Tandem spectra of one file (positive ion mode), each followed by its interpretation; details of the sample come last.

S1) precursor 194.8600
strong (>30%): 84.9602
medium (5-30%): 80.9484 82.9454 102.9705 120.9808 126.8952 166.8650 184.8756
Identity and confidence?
Likely inorganic or metal-containing ion. tR 0.8 min.

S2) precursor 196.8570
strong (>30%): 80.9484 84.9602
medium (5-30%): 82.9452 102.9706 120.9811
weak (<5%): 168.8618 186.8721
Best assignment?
Likely inorganic or metal-containing ion. tR 0.8 min.

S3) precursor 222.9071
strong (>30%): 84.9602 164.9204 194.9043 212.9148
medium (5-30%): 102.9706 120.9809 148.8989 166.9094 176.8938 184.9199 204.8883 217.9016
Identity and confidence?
Likely inorganic or metal-containing ion. tR 0.8 min.

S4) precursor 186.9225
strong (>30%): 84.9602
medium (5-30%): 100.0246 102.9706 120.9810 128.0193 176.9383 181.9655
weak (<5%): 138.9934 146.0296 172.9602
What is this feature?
Likely inorganic or metal-containing ion. tR 0.8 min.

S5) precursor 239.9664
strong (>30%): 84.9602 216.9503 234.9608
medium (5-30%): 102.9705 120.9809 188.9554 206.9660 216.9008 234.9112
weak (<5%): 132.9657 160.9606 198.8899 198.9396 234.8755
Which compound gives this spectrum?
Likely inorganic or metal-containing ion. tR 0.8 min.

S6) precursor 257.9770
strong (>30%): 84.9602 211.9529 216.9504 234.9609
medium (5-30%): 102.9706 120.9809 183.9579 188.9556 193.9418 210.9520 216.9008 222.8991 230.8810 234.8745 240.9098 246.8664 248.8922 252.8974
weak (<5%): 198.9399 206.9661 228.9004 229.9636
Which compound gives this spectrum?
Likely inorganic or metal-containing ion. tR 0.8 min.

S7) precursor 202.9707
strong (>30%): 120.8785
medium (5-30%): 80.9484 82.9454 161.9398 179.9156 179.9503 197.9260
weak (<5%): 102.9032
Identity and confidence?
Likely inorganic or metal-containing ion. tR 0.8 min.

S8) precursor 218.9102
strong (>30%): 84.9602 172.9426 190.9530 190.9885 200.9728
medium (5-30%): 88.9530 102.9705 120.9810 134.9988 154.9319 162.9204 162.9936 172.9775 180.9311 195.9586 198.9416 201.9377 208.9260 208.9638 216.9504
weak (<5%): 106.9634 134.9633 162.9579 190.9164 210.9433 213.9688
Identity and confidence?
Likely inorganic or metal-containing ion. tR 0.8 min.

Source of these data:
Source given for the study: environmental samples
Instrument: Q Exactive
Preparation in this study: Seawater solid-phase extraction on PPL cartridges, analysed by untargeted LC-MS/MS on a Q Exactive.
Material: coastal sea water DOM
Extract: PPL solid-phase extraction
Dataset: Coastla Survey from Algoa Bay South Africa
